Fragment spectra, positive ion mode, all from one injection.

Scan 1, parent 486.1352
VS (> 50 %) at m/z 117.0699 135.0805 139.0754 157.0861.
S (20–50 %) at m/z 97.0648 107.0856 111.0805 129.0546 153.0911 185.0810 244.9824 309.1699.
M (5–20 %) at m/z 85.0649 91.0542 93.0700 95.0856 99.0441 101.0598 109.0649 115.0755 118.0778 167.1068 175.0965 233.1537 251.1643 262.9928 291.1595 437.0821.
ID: By mass alone: 167.1068 C10H15O2+, 157.0861 C8H13O3+, 153.0911 C9H13O2+, 139.0754 C8H11O2+, 129.0546 C6H9O3+, 117.0699 C9H9+, 115.0755 C6H11O2+, 111.0805 C7H11O+, 109.0649 C7H9O+, 107.0856 C8H11+, 101.0598 C5H9O2+, 99.0441 C5H7O2+, 97.0648 C6H9O+, 95.0856 C7H11+, 93.0700 C7H9+, 91.0542 C7H7+, 85.0649 C5H9O+. No formula scored well. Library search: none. RT 597 s.

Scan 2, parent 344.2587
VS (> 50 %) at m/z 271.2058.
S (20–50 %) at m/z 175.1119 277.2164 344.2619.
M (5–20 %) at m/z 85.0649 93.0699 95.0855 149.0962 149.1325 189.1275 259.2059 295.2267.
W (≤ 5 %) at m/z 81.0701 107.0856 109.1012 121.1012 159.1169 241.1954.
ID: Ion formula probably C22H34NO2+. RT 611 s.
Peaks: m/z 81.0701 C6H9+ | m/z 85.0649 C5H9O+ | m/z 93.0699 C7H9+ | m/z 95.0855 C7H11+ | m/z 107.0856 C8H11+ | m/z 109.1012 C8H13+ | m/z 149.1325 C11H17+ (loss of C11H17NO2) | m/z 159.1169 C12H15+ (loss of C10H19NO2) | m/z 175.1119 C12H15O+ (loss of C10H19NO) | m/z 189.1275 C13H17O+ (loss of C9H17NO) | m/z 241.1954 C18H25+ (loss of C4H9NO2) | m/z 259.2059 C18H27O+ (loss of C4H7NO) | m/z 271.2058 C19H27O+ (loss of C3H7NO) | m/z 277.2164 C18H29O2+ (loss of C4H5N) | m/z 344.2619 precursor

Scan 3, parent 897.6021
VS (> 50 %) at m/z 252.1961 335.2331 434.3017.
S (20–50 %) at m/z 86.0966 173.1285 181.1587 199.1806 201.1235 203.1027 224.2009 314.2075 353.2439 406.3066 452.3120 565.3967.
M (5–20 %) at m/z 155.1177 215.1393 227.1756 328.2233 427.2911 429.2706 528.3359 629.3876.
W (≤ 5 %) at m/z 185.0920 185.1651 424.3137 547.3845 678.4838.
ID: By mass alone: 173.1285 C8H17N2O2+, 155.1177 C8H15N2O+, 86.0966 C5H12N+. Possible markers: 86.0966 (leucine or isoleucine immonium). No formula scored well. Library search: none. RT 616 s.

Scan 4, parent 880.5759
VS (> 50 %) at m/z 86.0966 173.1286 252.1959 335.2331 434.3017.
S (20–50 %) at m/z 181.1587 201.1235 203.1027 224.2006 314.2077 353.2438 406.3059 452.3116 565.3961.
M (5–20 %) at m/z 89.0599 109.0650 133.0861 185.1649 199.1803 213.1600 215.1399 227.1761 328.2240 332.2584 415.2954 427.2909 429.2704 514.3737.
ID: By mass alone: 173.1286 C8H17N2O2+, 109.0650 C7H9O+, 89.0599 C4H9O2+, 86.0966 C5H12N+. Possible markers: 89.0599 (polyethylene glycol unit), 86.0966 (leucine or isoleucine immonium). No formula scored well. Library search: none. RT 616 s.

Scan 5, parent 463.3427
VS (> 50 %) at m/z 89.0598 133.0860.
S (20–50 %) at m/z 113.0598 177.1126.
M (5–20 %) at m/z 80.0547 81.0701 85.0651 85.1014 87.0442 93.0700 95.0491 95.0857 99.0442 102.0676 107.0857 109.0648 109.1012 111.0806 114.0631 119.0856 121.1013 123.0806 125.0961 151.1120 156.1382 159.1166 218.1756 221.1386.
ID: By mass alone: 159.1166 C12H15+, 156.1382 C9H18NO+, 151.1120 C10H15O+, 125.0961 C8H13O+, 119.0856 C9H11+, 113.0598 C6H9O2+, 111.0806 C7H11O+, 109.1012 C8H13+, 109.0648 C7H9O+, 107.0857 C8H11+, 99.0442 C5H7O2+, 95.0857 C7H11+, 95.0491 C6H7O+, 93.0700 C7H9+, 89.0598 C4H9O2+, 87.0442 C4H7O2+, 85.1014 C6H13+, 85.0651 C5H9O+, 81.0701 C6H9+. Possible markers: 89.0598 (polyethylene glycol unit). No formula scored well. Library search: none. RT 649 s.

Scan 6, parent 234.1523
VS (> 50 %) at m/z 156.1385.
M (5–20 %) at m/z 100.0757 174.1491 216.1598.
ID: Ion formula probably C11H24NO2S+. RT 672 s.
Peaks: m/z 100.0757 C5H10NO+ (loss of C6H14OS) | m/z 156.1385 C9H18NO+ (loss of C2H6OS) | m/z 174.1491 C9H20NO2+ (loss of C2H4S)

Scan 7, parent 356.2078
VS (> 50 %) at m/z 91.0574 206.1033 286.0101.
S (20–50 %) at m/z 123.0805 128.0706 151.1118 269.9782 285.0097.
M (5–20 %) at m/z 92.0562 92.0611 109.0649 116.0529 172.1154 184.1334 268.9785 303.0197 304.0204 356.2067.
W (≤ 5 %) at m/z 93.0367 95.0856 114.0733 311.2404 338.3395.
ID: By mass alone: 151.1118 C10H15O+, 128.0706 C6H10NO2+, 109.0649 C7H9O+. No formula scored well. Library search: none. RT 675 s.

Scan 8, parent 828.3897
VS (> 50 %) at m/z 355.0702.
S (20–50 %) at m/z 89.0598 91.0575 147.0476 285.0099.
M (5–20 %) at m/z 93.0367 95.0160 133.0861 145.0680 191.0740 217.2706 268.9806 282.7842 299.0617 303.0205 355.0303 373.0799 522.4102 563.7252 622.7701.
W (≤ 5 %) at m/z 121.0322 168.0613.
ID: By mass alone: 89.0598 C4H9O2+. Possible markers: 89.0598 (polyethylene glycol unit). No formula scored well. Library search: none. RT 682 s.

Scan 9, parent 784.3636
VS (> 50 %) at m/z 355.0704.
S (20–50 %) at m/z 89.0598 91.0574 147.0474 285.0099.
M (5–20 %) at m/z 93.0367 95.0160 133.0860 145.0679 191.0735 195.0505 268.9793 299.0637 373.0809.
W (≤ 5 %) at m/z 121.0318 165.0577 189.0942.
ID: By mass alone: 89.0598 C4H9O2+. Possible markers: 89.0598 (polyethylene glycol unit). No formula scored well. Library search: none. RT 682 s.

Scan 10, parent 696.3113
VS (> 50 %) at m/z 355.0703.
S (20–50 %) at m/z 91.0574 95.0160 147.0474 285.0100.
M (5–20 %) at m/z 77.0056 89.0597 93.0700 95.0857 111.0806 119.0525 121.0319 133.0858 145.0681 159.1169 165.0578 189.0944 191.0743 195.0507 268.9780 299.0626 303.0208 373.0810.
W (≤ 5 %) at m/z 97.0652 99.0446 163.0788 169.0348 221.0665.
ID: By mass alone: 159.1169 C12H15+, 111.0806 C7H11O+, 95.0857 C7H11+, 93.0700 C7H9+, 89.0597 C4H9O2+. No formula scored well. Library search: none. RT 684 s.

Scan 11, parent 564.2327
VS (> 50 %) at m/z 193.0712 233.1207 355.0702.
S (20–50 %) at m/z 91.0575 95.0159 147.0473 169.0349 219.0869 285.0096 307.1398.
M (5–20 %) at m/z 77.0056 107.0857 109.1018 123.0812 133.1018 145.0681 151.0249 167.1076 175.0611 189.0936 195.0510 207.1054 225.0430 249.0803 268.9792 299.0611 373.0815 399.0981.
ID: By mass alone: 107.0857 C8H11+. No formula scored well. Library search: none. RT 685 s.

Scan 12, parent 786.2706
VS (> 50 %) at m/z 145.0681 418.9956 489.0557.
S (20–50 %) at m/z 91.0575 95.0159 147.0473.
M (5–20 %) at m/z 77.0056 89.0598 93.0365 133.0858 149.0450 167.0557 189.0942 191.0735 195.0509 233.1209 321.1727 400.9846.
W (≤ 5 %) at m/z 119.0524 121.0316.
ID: By mass alone: 149.0450 C5H9O5+, 89.0598 C4H9O2+. No formula scored well. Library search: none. RT 705 s.

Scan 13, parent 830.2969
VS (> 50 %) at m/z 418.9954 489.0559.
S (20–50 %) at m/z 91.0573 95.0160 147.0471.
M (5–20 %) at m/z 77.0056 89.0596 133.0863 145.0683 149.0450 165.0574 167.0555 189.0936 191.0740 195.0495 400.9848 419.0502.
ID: By mass alone: 149.0450 C5H9O5+, 89.0596 C4H9O2+. Possible markers: 89.0596 (polyethylene glycol unit). No formula scored well. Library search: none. RT 705 s.

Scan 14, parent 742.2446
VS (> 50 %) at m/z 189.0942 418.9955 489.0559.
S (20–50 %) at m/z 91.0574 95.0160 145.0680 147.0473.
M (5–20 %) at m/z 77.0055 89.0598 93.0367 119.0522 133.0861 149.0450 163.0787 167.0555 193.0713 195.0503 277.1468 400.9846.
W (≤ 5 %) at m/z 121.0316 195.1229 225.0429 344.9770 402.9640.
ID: By mass alone: 149.0450 C5H9O5+, 89.0598 C4H9O2+. No formula scored well. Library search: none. RT 705 s.

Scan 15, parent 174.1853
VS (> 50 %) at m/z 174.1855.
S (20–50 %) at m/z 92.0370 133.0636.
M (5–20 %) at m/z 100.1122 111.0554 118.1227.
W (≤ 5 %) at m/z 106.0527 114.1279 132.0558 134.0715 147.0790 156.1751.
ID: The ion is C10H24NO+. RT 713 s.

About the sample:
Source given for the study: environmental samples
Acquired on: Q Exactive
Study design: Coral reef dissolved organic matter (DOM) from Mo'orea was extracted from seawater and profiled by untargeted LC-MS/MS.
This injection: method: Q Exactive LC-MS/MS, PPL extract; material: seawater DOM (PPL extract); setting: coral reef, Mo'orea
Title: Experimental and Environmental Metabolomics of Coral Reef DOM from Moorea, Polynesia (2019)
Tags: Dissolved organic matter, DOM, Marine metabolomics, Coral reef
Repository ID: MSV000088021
